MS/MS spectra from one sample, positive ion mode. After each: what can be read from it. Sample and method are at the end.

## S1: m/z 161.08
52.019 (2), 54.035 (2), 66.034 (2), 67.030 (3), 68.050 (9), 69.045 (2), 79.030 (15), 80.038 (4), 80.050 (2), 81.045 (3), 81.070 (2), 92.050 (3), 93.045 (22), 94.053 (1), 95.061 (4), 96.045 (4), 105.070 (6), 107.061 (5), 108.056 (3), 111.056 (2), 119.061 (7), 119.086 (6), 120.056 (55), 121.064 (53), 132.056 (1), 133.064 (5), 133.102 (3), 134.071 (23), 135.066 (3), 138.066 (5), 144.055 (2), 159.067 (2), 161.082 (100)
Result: Low-mass fragments fit 108.056 C5H6N3+, 107.061 C6H7N2+, 96.045 C5H6NO+, 95.061 C5H7N2+, 93.045 C5H5N2+, 92.050 C6H6N+, 81.045 C4H5N2+, 79.030 C4H3N2+, 67.030 C3H3N2+. RT 526 s.

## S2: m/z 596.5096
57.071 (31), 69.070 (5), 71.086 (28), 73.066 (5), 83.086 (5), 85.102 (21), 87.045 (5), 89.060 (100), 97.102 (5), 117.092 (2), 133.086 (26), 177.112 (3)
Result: Low-mass fragments fit 133.086 C6H13O3+, 89.060 C4H9O2+, 85.102 C6H13+, 71.086 C5H11+. Often a marker: 133.086 (polyethylene glycol unit), 89.060 (polyethylene glycol unit); isomers are possible. RT 520 s.

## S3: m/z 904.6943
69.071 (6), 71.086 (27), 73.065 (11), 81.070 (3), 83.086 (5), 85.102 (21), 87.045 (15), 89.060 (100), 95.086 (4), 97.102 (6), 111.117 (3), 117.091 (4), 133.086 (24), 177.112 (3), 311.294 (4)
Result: Low-mass fragments fit 133.086 C6H13O3+, 97.102 C7H13+, 89.060 C4H9O2+, 87.045 C4H7O2+, 85.102 C6H13+, 83.086 C6H11+, 73.065 C4H9O+, 71.086 C5H11+, 69.071 C5H9+. Often a marker: 133.086 (polyethylene glycol unit), 89.060 (polyethylene glycol unit); isomers are possible. RT 526 s.

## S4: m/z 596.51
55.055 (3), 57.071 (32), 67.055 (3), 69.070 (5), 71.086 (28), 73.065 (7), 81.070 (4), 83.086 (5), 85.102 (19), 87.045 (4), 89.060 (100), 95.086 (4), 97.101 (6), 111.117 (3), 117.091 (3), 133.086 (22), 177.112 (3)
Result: Low-mass fragments fit 133.086 C6H13O3+, 97.101 C7H13+, 89.060 C4H9O2+, 85.102 C6H13+, 83.086 C6H11+, 73.065 C4H9O+, 71.086 C5H11+. Often a marker: 133.086 (polyethylene glycol unit), 89.060 (polyethylene glycol unit); isomers are possible. RT 527 s.

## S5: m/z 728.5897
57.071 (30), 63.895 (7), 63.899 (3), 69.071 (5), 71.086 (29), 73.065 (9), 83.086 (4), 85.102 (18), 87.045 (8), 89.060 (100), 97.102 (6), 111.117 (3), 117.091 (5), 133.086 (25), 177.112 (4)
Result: Low-mass fragments fit 133.086 C6H13O3+, 97.102 C7H13+, 89.060 C4H9O2+, 87.045 C4H7O2+, 85.102 C6H13+, 73.065 C4H9O+, 71.086 C5H11+, 69.071 C5H9+. Often a marker: 133.086 (polyethylene glycol unit), 89.060 (polyethylene glycol unit); isomers are possible. RT 521 s.

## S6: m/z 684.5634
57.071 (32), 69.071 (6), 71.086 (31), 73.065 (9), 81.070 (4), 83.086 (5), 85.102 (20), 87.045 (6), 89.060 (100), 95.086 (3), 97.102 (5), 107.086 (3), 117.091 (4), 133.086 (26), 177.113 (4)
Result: Low-mass fragments fit 133.086 C6H13O3+, 97.102 C7H13+, 89.060 C4H9O2+, 87.045 C4H7O2+, 85.102 C6H13+, 73.065 C4H9O+, 71.086 C5H11+, 69.071 C5H9+. Often a marker: 133.086 (polyethylene glycol unit), 89.060 (polyethylene glycol unit); isomers are possible. RT 526 s.

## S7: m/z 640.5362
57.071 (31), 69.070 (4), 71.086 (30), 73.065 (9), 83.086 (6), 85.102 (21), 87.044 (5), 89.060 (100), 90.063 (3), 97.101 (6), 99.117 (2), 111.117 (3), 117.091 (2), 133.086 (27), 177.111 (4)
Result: Low-mass fragments fit 133.086 C6H13O3+, 97.101 C7H13+, 89.060 C4H9O2+, 87.044 C4H7O2+, 85.102 C6H13+, 83.086 C6H11+, 73.065 C4H9O+, 71.086 C5H11+, 57.071 C4H9+. Often a marker: 133.086 (polyethylene glycol unit), 89.060 (polyethylene glycol unit); isomers are possible. RT 523 s.

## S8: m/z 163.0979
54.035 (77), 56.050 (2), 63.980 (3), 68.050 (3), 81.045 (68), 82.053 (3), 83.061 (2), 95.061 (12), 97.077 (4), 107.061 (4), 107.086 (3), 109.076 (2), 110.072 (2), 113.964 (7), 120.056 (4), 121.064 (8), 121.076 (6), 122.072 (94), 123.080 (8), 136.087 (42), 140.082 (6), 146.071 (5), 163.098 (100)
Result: Low-mass fragments fit 146.071 C8H8N3+, 136.087 C7H10N3+, 123.080 C8H11O+, 122.072 C6H8N3+, 121.076 C7H9N2+, 95.061 C5H7N2+, 81.045 C4H5N2+. RT 524 s.

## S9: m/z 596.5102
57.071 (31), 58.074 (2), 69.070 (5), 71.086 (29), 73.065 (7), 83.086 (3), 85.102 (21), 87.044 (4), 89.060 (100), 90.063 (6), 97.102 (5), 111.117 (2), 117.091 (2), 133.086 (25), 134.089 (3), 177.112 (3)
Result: Low-mass fragments fit 133.086 C6H13O3+, 97.102 C7H13+, 89.060 C4H9O2+, 85.102 C6H13+, 73.065 C4H9O+, 71.086 C5H11+, 57.071 C4H9+. Often a marker: 133.086 (polyethylene glycol unit), 89.060 (polyethylene glycol unit); isomers are possible. RT 520 s.

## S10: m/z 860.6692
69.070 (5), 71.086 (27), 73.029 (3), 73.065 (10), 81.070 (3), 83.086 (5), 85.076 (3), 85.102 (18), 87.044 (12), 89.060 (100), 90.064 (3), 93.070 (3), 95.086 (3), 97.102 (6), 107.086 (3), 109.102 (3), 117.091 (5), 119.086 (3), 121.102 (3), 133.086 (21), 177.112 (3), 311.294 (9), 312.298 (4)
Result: Low-mass fragments fit 133.086 C6H13O3+, 117.091 C6H13O2+, 97.102 C7H13+, 89.060 C4H9O2+, 87.044 C4H7O2+, 85.102 C6H13+, 83.086 C6H11+, 73.065 C4H9O+, 71.086 C5H11+, 69.070 C5H9+. Often a marker: 133.086 (polyethylene glycol unit), 89.060 (polyethylene glycol unit); isomers are possible. RT 525 s.

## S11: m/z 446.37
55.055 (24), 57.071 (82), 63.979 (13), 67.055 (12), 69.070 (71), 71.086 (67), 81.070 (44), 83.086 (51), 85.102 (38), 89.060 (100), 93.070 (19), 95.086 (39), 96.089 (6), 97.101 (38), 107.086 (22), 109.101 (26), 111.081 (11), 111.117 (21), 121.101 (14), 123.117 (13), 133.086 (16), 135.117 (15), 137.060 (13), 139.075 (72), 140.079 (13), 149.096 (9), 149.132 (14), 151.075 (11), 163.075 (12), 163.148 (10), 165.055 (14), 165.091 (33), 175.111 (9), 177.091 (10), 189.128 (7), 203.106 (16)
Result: Best ion formula, uncertain: C29H49O3+. What was isolated is the M+1 isotope of that ion. RT 522 s.

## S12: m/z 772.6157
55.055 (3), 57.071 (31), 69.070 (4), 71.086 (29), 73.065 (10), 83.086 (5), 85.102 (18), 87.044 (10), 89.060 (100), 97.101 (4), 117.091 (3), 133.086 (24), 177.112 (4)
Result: Low-mass fragments fit 133.086 C6H13O3+, 89.060 C4H9O2+, 87.044 C4H7O2+, 85.102 C6H13+, 73.065 C4H9O+, 71.086 C5H11+. Often a marker: 133.086 (polyethylene glycol unit), 89.060 (polyethylene glycol unit); isomers are possible. RT 527 s.

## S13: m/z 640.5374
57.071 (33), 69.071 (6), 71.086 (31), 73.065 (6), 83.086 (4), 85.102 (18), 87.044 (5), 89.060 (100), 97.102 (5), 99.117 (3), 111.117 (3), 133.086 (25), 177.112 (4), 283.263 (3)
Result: Low-mass fragments fit 133.086 C6H13O3+, 97.102 C7H13+, 89.060 C4H9O2+, 85.102 C6H13+, 73.065 C4H9O+, 71.086 C5H11+, 69.071 C5H9+. Often a marker: 133.086 (polyethylene glycol unit), 89.060 (polyethylene glycol unit); isomers are possible. RT 526 s.

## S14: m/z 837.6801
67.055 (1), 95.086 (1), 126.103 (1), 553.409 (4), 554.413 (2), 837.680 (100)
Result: Low-mass fragments fit 126.103 C6H12N3+, 95.086 C7H11+, 67.055 C5H7+. RT 527 s.

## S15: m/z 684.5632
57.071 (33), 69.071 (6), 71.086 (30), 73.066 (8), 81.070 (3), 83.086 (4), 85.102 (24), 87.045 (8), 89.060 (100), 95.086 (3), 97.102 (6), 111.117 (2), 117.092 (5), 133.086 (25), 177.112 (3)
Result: Low-mass fragments fit 133.086 C6H13O3+, 97.102 C7H13+, 89.060 C4H9O2+, 87.045 C4H7O2+, 85.102 C6H13+, 71.086 C5H11+, 69.071 C5H9+. Often a marker: 133.086 (polyethylene glycol unit), 89.060 (polyethylene glycol unit); isomers are possible. RT 522 s.

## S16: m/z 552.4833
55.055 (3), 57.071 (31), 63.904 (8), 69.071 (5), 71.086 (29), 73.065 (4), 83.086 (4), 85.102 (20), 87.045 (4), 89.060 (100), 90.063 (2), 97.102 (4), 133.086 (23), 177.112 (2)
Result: Low-mass fragments fit 133.086 C6H13O3+, 89.060 C4H9O2+, 85.102 C6H13+, 71.086 C5H11+, 69.071 C5H9+, 57.071 C4H9+. Often a marker: 133.086 (polyethylene glycol unit), 89.060 (polyethylene glycol unit); isomers are possible. RT 520 s.

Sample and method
Source: Euphorbiaceae
Acquired on: Q-Exactive Plus
Preparation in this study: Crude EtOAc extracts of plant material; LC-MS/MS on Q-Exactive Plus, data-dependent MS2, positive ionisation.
Run details: method: Q-Exactive Plus, ddMS2, positive mode; extract: ethyl acetate; setting: New Caledonia; material: plant crude extract
Data set: New Caledonian Euphorbiaceae part2
